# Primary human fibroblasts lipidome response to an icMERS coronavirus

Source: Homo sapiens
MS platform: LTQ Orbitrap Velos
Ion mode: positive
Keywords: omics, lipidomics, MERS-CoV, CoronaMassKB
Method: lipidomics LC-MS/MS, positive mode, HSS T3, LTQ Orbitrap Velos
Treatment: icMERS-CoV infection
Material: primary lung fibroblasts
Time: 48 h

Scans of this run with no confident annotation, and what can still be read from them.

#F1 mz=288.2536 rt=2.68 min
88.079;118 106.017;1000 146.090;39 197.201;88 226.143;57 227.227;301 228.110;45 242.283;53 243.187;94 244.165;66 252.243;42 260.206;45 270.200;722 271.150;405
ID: Best ion formula, uncertain: C16H34NO3+. Some main peaks are unassigned, so the spectrum may be mixed.

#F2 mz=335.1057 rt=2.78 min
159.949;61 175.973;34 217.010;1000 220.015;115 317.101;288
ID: Likely Penicillin G, CC1(C)SC2C(NC(=O)Cc3ccccc3)C(=O)N2C1C(=O)O or a close isomer (C16H18N2O4S, [M+H]+). This scan alone may not settle the call.
Possible structures for C16H18N2O4S [M+H]+ (probability): Penicillin G, CC1(C)SC2C(NC(=O)Cc3ccccc3)C(=O)N2C1C(=O)O, p=0.83; benzylpenicillenic acid, CC(C)(S)C(NC=C1N=C(Cc2ccccc2)OC1=O)C(=O)O, p=0.03; none of these, p=0.14

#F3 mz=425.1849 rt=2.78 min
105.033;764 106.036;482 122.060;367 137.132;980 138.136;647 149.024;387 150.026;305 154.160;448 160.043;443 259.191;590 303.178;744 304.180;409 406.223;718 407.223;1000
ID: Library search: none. No formula scored well. Fragments with one fitting formula: 154.160 C10H20N+, 137.132 C10H17+, 122.060 C7H8NO+.

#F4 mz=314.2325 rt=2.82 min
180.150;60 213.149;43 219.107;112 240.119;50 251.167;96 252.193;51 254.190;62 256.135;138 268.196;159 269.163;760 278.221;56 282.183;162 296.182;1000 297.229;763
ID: Best ion formula, uncertain: C17H32NO4+.

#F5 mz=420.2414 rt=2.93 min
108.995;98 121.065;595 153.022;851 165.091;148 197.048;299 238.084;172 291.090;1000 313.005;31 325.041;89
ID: Tentatively entsufon, CC(C)(C)CC(C)(C)c1ccc(OCCOCCOCCS(=O)(=O)O)cc1 or a related isomer (C20H34O6S, [M+NH4]+). Likely class: Benzene and substituted derivatives.
Possible structures for C20H34O6S [M+NH4]+ (probability): entsufon, CC(C)(C)CC(C)(C)c1ccc(OCCOCCOCCS(=O)(=O)O)cc1, p=0.49; none of these, p=0.51
Fragment ions: 108.995: C2H5O3S+; 121.065: C8H9O+; 153.022: C4H9O4S+; 165.091: C10H13O2+; 197.048: C6H13O5S+; 291.090: C12H19O6S+

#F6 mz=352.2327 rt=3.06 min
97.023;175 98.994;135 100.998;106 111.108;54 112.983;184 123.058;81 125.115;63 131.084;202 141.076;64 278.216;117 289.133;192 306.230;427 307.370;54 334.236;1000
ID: Composition C16H34NO7+; not identified further. This scan alone may not settle the call. Some main peaks are unassigned, so the spectrum may be mixed.

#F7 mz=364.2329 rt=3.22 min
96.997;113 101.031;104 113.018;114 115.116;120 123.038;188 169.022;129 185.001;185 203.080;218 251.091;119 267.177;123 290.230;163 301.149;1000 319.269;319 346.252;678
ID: Composition C17H34NO7+; not identified further. This scan alone may not settle the call. Some main peaks are unassigned, so the spectrum may be mixed.

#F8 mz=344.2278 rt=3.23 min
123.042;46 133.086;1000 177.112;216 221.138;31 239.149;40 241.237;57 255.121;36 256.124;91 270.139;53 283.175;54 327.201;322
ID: [M+NH4]+ of C14H30O8, probably heptaethylene glycol, OCCOCCOCCOCCOCCOCCOCCO. Likely class: Organooxygen compounds.
Possible structures for C14H30O8 [M+NH4]+ (probability): heptaethylene glycol, OCCOCCOCCOCCOCCOCCOCCO, p=0.78; none of these, p=0.22
Fragment ions: 133.086: C6H13O3+; 177.112: C8H17O4+; 283.175: C12H27O7+ (loss of C2H7NO); 327.201: C14H31O8+ (loss of NH3)

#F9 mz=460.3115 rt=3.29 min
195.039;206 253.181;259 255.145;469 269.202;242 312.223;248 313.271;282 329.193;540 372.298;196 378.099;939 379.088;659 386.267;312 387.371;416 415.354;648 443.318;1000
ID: Composition C20H46NO10+; not identified further. This scan alone may not settle the call. Some main peaks are unassigned, so the spectrum may be mixed.

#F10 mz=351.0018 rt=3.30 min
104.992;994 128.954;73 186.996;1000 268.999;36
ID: Reads as salt cluster ion (C8H12O8Na5+).

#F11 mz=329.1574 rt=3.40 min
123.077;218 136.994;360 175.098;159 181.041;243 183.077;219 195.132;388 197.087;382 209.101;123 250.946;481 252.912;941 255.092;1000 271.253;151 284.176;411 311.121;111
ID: Best ion formula, uncertain: C14H26NaO7+. This scan alone may not settle the call. Some main peaks are unassigned, so the spectrum may be mixed.

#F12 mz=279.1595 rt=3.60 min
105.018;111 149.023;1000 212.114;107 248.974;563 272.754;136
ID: Likely formula C16H22O4 ([M+H]+, ion C16H23O4+).
Possible structures for C16H22O4 [M+H]+ (probability): Octyl hydrogen phthalate, CCCCCCCCOC(=O)c1ccccc1C(=O)O, p=0.16; Dibutyl phthalate, CCCCOC(=O)c1ccccc1C(=O)OCCCC, p=0.03; none of these, p=0.81
Fragment ions: 105.018: C3H5O4+; 149.023: C8H5O3+

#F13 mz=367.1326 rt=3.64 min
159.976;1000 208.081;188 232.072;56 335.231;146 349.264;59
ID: Composition C17H23N2O5S+; not identified further. This scan alone may not settle the call. Some main peaks are unassigned, so the spectrum may be mixed.

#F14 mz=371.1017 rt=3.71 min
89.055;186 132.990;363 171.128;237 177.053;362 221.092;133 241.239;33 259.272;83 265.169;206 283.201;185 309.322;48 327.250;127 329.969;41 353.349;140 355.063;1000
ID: Likely siloxane background ion. This scan alone may not settle the call.

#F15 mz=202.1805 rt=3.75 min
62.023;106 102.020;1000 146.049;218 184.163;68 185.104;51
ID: Best ion formula, uncertain: C11H24NO2+. Some main peaks are unassigned, so the spectrum may be mixed.

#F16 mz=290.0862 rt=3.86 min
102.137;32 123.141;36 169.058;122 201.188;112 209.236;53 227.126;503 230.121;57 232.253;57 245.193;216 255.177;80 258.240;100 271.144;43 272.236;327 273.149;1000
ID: Best ion formula, uncertain: C10H13N5NaO4+. This ion alone may not settle the call. Some main peaks are unassigned, so the spectrum may be mixed.

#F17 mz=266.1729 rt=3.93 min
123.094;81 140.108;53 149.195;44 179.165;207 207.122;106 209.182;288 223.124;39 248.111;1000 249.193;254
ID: Best ion formula, uncertain: C13H25NNaO3+. This ion alone may not settle the call. Some main peaks are unassigned, so the spectrum may be mixed.

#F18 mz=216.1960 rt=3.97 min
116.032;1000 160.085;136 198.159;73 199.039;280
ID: Best ion formula, uncertain: C12H26NO2+. Some main peaks are unassigned, so the spectrum may be mixed.

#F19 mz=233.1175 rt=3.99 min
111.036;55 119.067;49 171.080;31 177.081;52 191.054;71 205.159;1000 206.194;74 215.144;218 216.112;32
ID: Best ion formula, uncertain: C14H17O3+. This ion alone may not settle the call. Some main peaks are unassigned, so the spectrum may be mixed.

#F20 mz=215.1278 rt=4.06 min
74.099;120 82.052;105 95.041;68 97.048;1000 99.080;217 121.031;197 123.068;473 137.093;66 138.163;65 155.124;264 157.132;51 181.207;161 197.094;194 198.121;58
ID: Best ion formula, uncertain: C11H19O4+. This ion alone may not settle the call. Some main peaks are unassigned, so the spectrum may be mixed.

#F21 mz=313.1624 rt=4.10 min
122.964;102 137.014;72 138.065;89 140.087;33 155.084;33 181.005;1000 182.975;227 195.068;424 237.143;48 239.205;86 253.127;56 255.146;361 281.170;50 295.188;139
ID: Best ion formula, uncertain: C14H26NaO6+. This scan alone may not settle the call. Some main peaks are unassigned, so the spectrum may be mixed.

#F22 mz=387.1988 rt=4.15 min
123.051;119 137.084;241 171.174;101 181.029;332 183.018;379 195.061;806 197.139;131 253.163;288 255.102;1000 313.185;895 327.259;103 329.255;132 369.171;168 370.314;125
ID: Best ion formula, uncertain: C17H32NaO8+. This scan alone may not settle the call. Some main peaks are unassigned, so the spectrum may be mixed.

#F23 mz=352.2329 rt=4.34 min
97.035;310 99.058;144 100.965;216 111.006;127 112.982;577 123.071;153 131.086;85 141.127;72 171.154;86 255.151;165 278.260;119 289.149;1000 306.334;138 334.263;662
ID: Composition C16H34NO7+; not identified further. This scan alone may not settle the call. Some main peaks are unassigned, so the spectrum may be mixed.

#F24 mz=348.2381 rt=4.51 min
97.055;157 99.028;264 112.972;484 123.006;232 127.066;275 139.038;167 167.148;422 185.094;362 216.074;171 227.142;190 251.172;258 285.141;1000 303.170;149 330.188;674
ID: Best ion formula, uncertain: C17H34NO6+. This scan alone may not settle the call. Some main peaks are unassigned, so the spectrum may be mixed.

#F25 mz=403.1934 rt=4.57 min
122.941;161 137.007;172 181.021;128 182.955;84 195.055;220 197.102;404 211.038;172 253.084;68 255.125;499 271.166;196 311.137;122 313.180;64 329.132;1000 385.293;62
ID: Best ion formula, uncertain: C17H32NaO9+. This scan alone may not settle the call. Some main peaks are unassigned, so the spectrum may be mixed.

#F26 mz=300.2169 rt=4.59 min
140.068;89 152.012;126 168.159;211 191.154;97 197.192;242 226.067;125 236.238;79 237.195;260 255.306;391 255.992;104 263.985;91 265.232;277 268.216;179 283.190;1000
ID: Best ion formula, uncertain: C16H30NO4+.

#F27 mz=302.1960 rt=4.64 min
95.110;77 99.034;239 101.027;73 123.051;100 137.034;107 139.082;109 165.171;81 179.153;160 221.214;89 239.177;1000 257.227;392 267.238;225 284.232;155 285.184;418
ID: Best ion formula, uncertain: C15H28NO5+. This scan alone may not settle the call. Some main peaks are unassigned, so the spectrum may be mixed.

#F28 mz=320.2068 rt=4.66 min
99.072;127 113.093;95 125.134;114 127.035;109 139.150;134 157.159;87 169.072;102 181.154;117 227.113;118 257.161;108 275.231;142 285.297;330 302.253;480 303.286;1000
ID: Best ion formula, uncertain: C15H30NO6+. This scan alone may not settle the call. Some main peaks are unassigned, so the spectrum may be mixed.

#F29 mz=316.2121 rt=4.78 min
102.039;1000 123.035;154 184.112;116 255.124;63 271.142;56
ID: Composition C16H30NO5+; not identified further. This scan alone may not settle the call. Some main peaks are unassigned, so the spectrum may be mixed.
